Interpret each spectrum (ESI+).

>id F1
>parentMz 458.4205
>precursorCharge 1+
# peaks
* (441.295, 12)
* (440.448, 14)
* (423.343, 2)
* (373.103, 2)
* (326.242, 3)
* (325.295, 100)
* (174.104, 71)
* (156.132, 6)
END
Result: Ion formula C27H56NO4+; adduct and structure open. This scan alone may not settle the call. Observed at 909 s.

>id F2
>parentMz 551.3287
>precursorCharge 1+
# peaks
* (495.267, 15) C30H40O4P+ (C4H8 lost)
* (439.204, 100) C26H32O4P+
* (383.141, 28) C22H24O4P+
* (327.078, 3)
END
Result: [M+H]+ of C34H47O4P; best candidate, uncertain: bis(2,4-ditert-butylphenyl) phenyl phosphate, CC(C)(C)c1ccc(OP(=O)(Oc2ccccc2)Oc2ccc(C(C)(C)C)cc2C(C)(C)C)c(C(C)(C)C)c1. Likely class: Organic phosphoric acids and derivatives. Observed at 910 s.
Structure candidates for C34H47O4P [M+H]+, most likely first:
  bis(2,4-ditert-butylphenyl) phenyl phosphate, CC(C)(C)c1ccc(OP(=O)(Oc2ccccc2)Oc2ccc(C(C)(C)C)cc2C(C)(C)C)c(C(C)(C)C)c1, p=0.55
  other, p=0.45

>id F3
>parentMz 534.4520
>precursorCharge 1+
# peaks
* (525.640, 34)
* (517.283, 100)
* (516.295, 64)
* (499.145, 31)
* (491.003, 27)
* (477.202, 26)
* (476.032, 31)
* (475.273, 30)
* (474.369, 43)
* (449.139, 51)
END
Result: Tentative composition C33H60NO4+. This scan alone may not settle the call. Some main peaks are unassigned, so the spectrum may be mixed. Observed at 914 s.

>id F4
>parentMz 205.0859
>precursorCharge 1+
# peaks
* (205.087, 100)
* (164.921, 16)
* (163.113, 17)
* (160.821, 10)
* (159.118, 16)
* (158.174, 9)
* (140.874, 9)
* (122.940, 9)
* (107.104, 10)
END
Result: Tentative composition C12H13O3+. This scan alone may not settle the call. Observed at 918 s.

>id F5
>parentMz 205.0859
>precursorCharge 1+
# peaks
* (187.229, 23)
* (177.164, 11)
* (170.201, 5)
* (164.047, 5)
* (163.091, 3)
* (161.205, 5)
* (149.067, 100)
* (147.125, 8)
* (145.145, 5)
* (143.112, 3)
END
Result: Tentative composition C12H13O3+. This scan alone may not settle the call. Some main peaks are unassigned, so the spectrum may be mixed. Observed at 919 s.

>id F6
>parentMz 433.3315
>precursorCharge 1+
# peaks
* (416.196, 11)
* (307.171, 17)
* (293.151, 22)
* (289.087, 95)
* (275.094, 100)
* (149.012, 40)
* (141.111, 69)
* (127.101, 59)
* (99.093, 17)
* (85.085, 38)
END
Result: Tentative composition C27H45O4+. This scan alone may not settle the call. Some main peaks are unassigned, so the spectrum may be mixed. Observed at 920 s.

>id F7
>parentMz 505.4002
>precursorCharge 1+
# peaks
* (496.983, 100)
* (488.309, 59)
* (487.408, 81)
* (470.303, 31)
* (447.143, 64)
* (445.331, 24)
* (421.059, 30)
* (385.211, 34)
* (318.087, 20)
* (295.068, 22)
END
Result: Tentative composition C30H53N2O4+. This scan alone may not settle the call. Some main peaks are unassigned, so the spectrum may be mixed. Observed at 929 s.

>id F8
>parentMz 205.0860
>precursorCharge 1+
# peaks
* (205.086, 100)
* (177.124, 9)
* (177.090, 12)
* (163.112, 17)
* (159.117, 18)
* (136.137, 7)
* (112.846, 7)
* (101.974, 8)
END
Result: Tentative composition C12H13O3+. This scan alone may not settle the call. Observed at 931 s.

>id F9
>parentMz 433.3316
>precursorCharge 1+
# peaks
* (417.928, 2)
* (351.156, 3)
* (210.951, 7)
* (208.953, 5)
* (164.919, 3)
* (154.181, 3)
* (149.024, 100) C8H5O3+
* (123.117, 3)
* (117.089, 3)
* (98.984, 33)
END
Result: Tentative composition C27H45O4+. Observed at 933 s.
Structure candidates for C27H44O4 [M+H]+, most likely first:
  2-O-decyl 1-O-nonyl benzene-1,2-dicarboxylate, CCCCCCCCCCOC(=O)c1ccccc1C(=O)OCCCCCCCCC, p=0.16
  other, p=0.84

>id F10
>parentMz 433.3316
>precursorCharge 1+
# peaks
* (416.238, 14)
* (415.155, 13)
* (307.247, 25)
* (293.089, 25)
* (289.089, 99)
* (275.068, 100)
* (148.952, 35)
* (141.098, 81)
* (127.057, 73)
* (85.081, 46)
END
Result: Tentative composition C27H45O4+. This scan alone may not settle the call. Some main peaks are unassigned, so the spectrum may be mixed. Observed at 934 s.

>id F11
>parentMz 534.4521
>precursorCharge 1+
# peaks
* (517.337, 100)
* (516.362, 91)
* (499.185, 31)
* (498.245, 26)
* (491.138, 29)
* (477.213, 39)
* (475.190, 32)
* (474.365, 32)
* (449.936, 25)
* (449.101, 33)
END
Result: Tentative composition C33H60NO4+. This scan alone may not settle the call. Some main peaks are unassigned, so the spectrum may be mixed. Observed at 939 s.

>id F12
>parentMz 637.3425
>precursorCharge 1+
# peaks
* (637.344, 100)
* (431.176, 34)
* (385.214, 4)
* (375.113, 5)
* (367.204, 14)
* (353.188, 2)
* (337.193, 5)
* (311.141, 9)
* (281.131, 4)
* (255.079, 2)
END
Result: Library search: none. Formula candidates: C34H55O7P2+, score 0.21. Observed at 941 s.

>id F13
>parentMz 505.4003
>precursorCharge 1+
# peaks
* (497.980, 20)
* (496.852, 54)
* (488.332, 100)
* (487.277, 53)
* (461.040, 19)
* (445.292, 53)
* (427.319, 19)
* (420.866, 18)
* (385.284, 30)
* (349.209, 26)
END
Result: Tentative composition C30H53N2O4+. This scan alone may not settle the call. Some main peaks are unassigned, so the spectrum may be mixed. Observed at 942 s.

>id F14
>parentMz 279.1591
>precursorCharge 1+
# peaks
* (279.158, 5) C16H23O4+ (precursor)
* (149.023, 100) C8H5O3+
END
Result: Likely formula C16H22O4 ([M+H]+, ion C16H23O4+). Likely class: Benzene and substituted derivatives. This scan alone may not settle the call. Observed at 944 s.
Structure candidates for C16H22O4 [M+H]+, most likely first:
  Diisobutyl phthalate, CC(C)COC(=O)c1ccccc1C(=O)OCC(C)C, p=0.30
  Dibutyl phthalate, CCCCOC(=O)c1ccccc1C(=O)OCCCC, p=0.06
  Octyl hydrogen phthalate, CCCCCCCCOC(=O)c1ccccc1C(=O)O, p=0.05
  other, p=0.59

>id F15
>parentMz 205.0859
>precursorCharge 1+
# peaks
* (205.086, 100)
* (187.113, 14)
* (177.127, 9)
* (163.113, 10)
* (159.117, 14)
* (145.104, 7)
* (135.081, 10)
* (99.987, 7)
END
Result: Tentative composition C12H13O3+. This scan alone may not settle the call. Observed at 945 s.

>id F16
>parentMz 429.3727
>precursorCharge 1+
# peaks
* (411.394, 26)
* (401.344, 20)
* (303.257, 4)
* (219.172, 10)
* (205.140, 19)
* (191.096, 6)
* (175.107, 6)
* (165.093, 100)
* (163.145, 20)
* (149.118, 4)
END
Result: Tentative composition C29H49O2+. Some main peaks are unassigned, so the spectrum may be mixed. Observed at 947 s.

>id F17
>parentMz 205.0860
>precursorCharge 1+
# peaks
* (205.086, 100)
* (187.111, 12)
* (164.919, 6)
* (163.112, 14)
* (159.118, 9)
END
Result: Tentative composition C12H13O3+. This scan alone may not settle the call. Observed at 954 s.

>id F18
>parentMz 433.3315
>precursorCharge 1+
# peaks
* (402.823, 3)
* (342.816, 3)
* (224.796, 3)
* (223.179, 3)
* (210.950, 6)
* (208.953, 5)
* (152.877, 3)
* (149.024, 100) C8H5O3+
* (115.097, 3)
* (98.984, 35)
END
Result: Tentative composition C27H45O4+. Observed at 955 s.
Structure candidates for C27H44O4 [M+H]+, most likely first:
  2-O-decyl 1-O-nonyl benzene-1,2-dicarboxylate, CCCCCCCCCCOC(=O)c1ccccc1C(=O)OCCCCCCCCC, p=0.16
  other, p=0.84

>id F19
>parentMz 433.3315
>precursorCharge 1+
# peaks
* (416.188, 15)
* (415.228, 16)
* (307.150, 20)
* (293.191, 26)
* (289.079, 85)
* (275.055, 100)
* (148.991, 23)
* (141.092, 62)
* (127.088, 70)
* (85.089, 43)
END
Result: Tentative composition C27H45O4+. This scan alone may not settle the call. Some main peaks are unassigned, so the spectrum may be mixed. Observed at 955 s.

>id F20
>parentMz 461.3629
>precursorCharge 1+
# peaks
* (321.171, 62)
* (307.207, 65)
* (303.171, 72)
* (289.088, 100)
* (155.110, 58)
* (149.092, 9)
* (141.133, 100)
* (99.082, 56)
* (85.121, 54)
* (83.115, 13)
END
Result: Ion formula C29H49O4+; adduct and structure open. This scan alone may not settle the call. Some main peaks are unassigned, so the spectrum may be mixed. Observed at 958 s.

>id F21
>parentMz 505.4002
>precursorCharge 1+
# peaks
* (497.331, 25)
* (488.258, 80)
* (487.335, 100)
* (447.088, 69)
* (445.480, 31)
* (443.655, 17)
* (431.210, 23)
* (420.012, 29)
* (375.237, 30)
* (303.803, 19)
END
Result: Tentative composition C30H53N2O4+. This scan alone may not settle the call. Some main peaks are unassigned, so the spectrum may be mixed. Observed at 963 s.

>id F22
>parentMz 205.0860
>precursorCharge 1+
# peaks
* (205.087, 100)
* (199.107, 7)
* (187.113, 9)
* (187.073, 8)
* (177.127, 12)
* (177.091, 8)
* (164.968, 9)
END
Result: Tentative composition C12H13O3+. This scan alone may not settle the call. Observed at 965 s.

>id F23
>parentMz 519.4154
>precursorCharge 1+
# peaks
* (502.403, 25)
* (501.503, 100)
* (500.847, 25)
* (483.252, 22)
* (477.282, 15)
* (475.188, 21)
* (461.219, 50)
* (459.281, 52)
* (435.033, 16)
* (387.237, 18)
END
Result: Tentative composition C31H55N2O4+. This scan alone may not settle the call. Some main peaks are unassigned, so the spectrum may be mixed. Observed at 967 s.

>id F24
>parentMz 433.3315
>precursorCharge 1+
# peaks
* (351.157, 3)
* (298.116, 4)
* (210.951, 9)
* (208.953, 6)
* (164.920, 3)
* (149.023, 100) C8H5O3+
* (140.027, 3)
* (129.119, 3)
* (115.098, 5)
* (98.984, 39)
END
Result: Tentative composition C27H45O4+. Observed at 967 s.
Structure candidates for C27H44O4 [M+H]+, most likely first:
  2-O-decyl 1-O-nonyl benzene-1,2-dicarboxylate, CCCCCCCCCCOC(=O)c1ccccc1C(=O)OCCCCCCCCC, p=0.16
  other, p=0.84

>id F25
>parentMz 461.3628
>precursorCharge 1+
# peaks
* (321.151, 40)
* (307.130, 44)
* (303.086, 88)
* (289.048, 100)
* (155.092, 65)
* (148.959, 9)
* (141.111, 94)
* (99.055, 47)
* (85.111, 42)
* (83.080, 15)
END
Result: Ion formula C29H49O4+; adduct and structure open. This scan alone may not settle the call. Some main peaks are unassigned, so the spectrum may be mixed. Observed at 971 s.

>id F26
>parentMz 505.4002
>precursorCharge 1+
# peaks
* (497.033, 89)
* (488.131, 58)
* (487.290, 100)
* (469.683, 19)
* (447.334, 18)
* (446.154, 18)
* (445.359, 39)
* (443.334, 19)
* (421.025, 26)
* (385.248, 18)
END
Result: Tentative composition C30H53N2O4+. This scan alone may not settle the call. Some main peaks are unassigned, so the spectrum may be mixed. Observed at 975 s.

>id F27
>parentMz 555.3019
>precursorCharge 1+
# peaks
* (555.303, 5) C36H44O3P+ (precursor)
* (499.240, 100) C32H36O3P+ (C4H8 lost)
* (443.178, 27) C28H28O3P+
* (387.116, 3)
* (315.176, 3)
* (314.185, 12)
* (313.181, 12)
END
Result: Likely formula C36H43O3P ([M+H]+, ion C36H44O3P+). Likely class: Benzene and substituted derivatives. Observed at 983 s.

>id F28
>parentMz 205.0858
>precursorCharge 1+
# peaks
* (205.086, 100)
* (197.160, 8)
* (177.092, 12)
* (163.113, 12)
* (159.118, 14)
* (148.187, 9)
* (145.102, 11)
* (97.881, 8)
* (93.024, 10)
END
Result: Tentative composition C12H13O3+. This scan alone may not settle the call. Observed at 984 s.

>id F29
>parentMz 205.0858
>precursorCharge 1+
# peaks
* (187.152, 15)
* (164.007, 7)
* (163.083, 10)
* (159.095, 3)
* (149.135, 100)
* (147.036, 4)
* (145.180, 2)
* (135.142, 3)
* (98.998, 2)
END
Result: Tentative composition C12H13O3+. This scan alone may not settle the call. Some main peaks are unassigned, so the spectrum may be mixed. Observed at 985 s.

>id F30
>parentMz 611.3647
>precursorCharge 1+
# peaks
* (555.302, 22) C36H44O3P+ (C4H8 lost)
* (499.240, 100) C32H36O3P+
* (443.177, 13) C28H28O3P+
END
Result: Tentative composition C40H52O3P+. Likely class: Benzene and substituted derivatives. Observed at 986 s.
Structure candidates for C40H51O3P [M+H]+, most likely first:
  CC(C)(C)c1ccc(OP(Oc2ccc(-c3ccccc3)cc2)Oc2ccc(C(C)(C)C)cc2C(C)(C)C)c(C(C)(C)C)c1 (in silico), p=0.10
  other, p=0.90

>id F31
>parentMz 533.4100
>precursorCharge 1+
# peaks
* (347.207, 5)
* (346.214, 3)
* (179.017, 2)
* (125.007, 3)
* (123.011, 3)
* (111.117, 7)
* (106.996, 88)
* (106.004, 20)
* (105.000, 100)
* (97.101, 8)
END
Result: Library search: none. Formula: undetermined. Low-mass fragments fit 111.117 C8H15+, 97.101 C7H13+. Observed at 988 s.

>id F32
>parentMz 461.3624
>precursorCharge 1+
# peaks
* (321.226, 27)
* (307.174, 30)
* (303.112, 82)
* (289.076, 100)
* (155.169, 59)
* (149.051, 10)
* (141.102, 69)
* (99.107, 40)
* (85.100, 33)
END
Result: Tentative composition C29H49O4+. This scan alone may not settle the call. Some main peaks are unassigned, so the spectrum may be mixed. Observed at 991 s.

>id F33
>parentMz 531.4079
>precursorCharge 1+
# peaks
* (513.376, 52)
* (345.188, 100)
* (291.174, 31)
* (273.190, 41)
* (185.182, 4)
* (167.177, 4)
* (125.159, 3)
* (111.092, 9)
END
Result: Tentative composition C30H59O5S+. This scan alone may not settle the call. Some main peaks are unassigned, so the spectrum may be mixed. Observed at 993 s.

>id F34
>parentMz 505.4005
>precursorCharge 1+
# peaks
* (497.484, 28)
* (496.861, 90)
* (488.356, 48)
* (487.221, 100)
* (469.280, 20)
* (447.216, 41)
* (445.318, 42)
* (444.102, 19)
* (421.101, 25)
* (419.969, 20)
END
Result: Tentative composition C30H53N2O4+. This scan alone may not settle the call. Some main peaks are unassigned, so the spectrum may be mixed. Observed at 994 s.

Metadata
Organism or sample type: Homo sapiens
Acquired on: LTQ Velos ETD
Material: cerebrospinal fluid
Clinical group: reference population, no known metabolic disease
Method: LC-MS/MS lipidomics, positive mode
Study: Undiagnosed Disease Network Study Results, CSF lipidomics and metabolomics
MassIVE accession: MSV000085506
